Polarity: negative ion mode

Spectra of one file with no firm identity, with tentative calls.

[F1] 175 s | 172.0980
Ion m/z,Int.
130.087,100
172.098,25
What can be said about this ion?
Tentatively N-acetyl-l-leucine, CC(=O)NC(CC(C)C)C(=O)O or a related isomer (C8H15NO3, [M-H]-).
Fragment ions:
m/z 172.098 C8H14NO3- (precursor)
m/z 130.087 C6H12NO2- (C2H2O lost)
Possible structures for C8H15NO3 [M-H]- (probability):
N-acetyl-l-leucine, CC(=O)NC(CC(C)C)C(=O)O: 0.52
N-Acetyl-allo-isoleucine, CCC(C)C(NC(C)=O)C(=O)O: 0.19
none of these: 0.29

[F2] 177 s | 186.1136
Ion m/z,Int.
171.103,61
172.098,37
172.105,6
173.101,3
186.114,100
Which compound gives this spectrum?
Ion C9H16NO3-, likely [M-H]- of C9H17NO3; structure open.

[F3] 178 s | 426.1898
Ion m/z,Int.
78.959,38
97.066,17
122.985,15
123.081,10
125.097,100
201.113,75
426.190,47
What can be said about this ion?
A weak lead: LPC 9:1;O2, C17H34NO9P, [M-H]-.
Fragment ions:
m/z 426.190 C17H33NO9P- (precursor)
m/z 201.113 C10H17O4-
m/z 125.097 C8H13O-
m/z 123.081 C8H11O-
m/z 122.985 C2H4O4P-
m/z 97.066 C6H9O-
m/z 78.959 O3P-

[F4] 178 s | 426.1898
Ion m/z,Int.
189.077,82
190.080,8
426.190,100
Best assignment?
A weak lead: LPC 9:1;O2, C17H34NO9P, [M-H]-. A better scan would help confirm this.
Fragment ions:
m/z 426.190 C17H33NO9P- (precursor)
m/z 189.077 C8H13O5-

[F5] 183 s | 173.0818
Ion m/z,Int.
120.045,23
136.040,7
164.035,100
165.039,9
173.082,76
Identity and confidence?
Tentative composition C8H13O4-. Some main peaks are unassigned, so the spectrum may be mixed.

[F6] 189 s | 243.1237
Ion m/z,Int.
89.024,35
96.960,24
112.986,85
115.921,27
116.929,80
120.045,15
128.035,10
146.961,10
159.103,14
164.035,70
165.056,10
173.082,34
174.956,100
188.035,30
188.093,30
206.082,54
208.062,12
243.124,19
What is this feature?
Tentative composition C12H19O5-. Some main peaks are unassigned, so the spectrum may be mixed.

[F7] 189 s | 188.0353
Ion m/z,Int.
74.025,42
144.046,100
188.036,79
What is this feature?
Tentative composition C10H6NO3-.
Fragment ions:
m/z 188.036 C10H6NO3- (precursor)
m/z 144.046 C9H6NO- (CO2 lost)

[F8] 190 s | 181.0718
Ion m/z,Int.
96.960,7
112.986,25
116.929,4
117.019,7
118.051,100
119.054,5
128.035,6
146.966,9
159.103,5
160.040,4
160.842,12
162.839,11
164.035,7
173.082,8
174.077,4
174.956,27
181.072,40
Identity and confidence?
Tentative composition C6H13O6-. Some main peaks are unassigned, so the spectrum may be mixed.

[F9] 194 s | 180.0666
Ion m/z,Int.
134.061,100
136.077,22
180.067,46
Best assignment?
Ion formula C9H10NO3-; adduct and structure open.
Fragment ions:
m/z 180.067 C9H10NO3- (precursor)
m/z 136.077 C8H10NO- (CO2 lost)
m/z 134.061 C8H8NO- (CH2O2 lost)

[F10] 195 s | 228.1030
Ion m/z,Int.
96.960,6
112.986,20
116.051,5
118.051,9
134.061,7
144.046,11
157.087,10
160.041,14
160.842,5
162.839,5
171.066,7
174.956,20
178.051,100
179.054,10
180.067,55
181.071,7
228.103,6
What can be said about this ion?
Neutral losses: C5H8 to 160.041.

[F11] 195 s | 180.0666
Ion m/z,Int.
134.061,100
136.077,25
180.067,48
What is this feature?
Ion formula C9H10NO3-; adduct and structure open.
Fragment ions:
m/z 180.067 C9H10NO3- (precursor)
m/z 136.077 C8H10NO- (CO2 lost)
m/z 134.061 C8H8NO- (CH2O2 lost)

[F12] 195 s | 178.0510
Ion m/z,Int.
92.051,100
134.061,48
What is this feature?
Ion C9H8NO3-, likely [M-H]- of C9H9NO3; structure open. A better scan would help confirm this.
Fragment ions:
m/z 134.061 C8H8NO- (CO2 lost)
m/z 92.051 C6H6N- (C3H2O3 lost)
Possible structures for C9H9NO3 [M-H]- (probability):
N-Acetylanthranilic acid, CC(=O)Nc1ccccc1C(=O)O: 0.42
4-Acetamidobenzoic acid, CC(=O)Nc1ccc(C(=O)O)cc1: 0.17
none of these: 0.41

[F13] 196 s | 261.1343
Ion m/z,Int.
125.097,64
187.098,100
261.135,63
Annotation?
Ion formula C12H21O6-; adduct and structure open.
Fragment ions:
m/z 261.135 C12H21O6- (precursor)
m/z 187.098 C9H15O4- (C3H6O2 lost)
m/z 125.097 C8H13O-

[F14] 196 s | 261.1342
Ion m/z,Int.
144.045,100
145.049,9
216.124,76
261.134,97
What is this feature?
Tentative composition C12H21O6-. Some main peaks are unassigned, so the spectrum may be mixed.

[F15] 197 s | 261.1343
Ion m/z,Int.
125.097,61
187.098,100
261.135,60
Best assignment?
Ion formula C12H21O6-; adduct and structure open. Class: Hydroxy acids and derivatives.
Fragment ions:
m/z 261.135 C12H21O6- (precursor)
m/z 187.098 C9H15O4- (C3H6O2 lost)
m/z 125.097 C8H13O-

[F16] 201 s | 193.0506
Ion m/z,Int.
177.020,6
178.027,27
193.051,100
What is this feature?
Ion C10H9O4-, likely [M-H]- of C10H10O4; structure open.
Fragment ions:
m/z 193.051 C10H9O4- (precursor)
m/z 178.027 C9H6O4-•
m/z 177.020 C9H5O4- (CH4 lost)

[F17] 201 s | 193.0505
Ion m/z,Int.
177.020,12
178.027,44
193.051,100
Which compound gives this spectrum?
Ion C10H9O4-, likely [M-H]- of C10H10O4; structure open.
Fragment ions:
m/z 193.051 C10H9O4- (precursor)
m/z 178.027 C9H6O4-•
m/z 177.020 C9H5O4- (CH4 lost)

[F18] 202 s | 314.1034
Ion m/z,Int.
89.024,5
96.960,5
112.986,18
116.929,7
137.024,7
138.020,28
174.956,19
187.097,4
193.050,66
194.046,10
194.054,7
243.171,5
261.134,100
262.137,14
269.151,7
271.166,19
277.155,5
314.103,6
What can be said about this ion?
Ion formula C17H16NO5-; adduct and structure open. A better scan would help confirm this. Some main peaks are unassigned, so the spectrum may be mixed.

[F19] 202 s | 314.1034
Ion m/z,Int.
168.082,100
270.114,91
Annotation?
Ion C17H16NO5-, likely [M-H]- of C17H17NO5; structure open.
Fragment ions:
m/z 270.114 C16H16NO3- (CO2 lost)
m/z 168.082 C12H10N-

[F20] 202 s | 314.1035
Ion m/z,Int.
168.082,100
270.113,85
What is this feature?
Ion C17H16NO5-, likely [M-H]- of C17H17NO5; structure open.
Fragment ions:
m/z 270.113 C16H16NO3- (CO2 lost)
m/z 168.082 C12H10N-

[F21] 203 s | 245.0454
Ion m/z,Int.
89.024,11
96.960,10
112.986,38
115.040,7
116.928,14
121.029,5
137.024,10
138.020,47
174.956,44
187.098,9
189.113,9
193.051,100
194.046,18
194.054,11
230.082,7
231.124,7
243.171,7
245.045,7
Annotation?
Small ions: 89.024 C3H5O3-.

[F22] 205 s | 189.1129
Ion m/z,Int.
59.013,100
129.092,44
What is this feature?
Ion formula C9H17O4-; adduct and structure open.
Fragment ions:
m/z 129.092 C7H13O2- (C2H4O2 lost)
m/z 59.013 C2H3O2-

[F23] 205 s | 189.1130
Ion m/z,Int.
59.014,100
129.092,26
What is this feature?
Ion formula C9H17O4-; adduct and structure open.
Fragment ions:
m/z 129.092 C7H13O2- (C2H4O2 lost)
m/z 59.014 C2H3O2-

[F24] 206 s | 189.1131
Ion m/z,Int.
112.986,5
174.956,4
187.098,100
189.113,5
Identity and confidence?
Ion C9H17O4-, likely [M-H]- of C9H18O4; structure open.

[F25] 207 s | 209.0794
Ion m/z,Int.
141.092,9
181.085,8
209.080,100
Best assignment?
Likely Azelaic acid, O=C(O)CCCCCCCC(=O)O (C9H16O4, [M+Na-2H]-). Class: Fatty Acyls. This ion alone may not settle the call.
Fragment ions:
m/z 209.080 C9H14NaO4- (precursor)
m/z 181.085 C8H14NaO3- (CO lost)
m/z 141.092 C8H13O2- (*CCCCCCCC(=O)O)
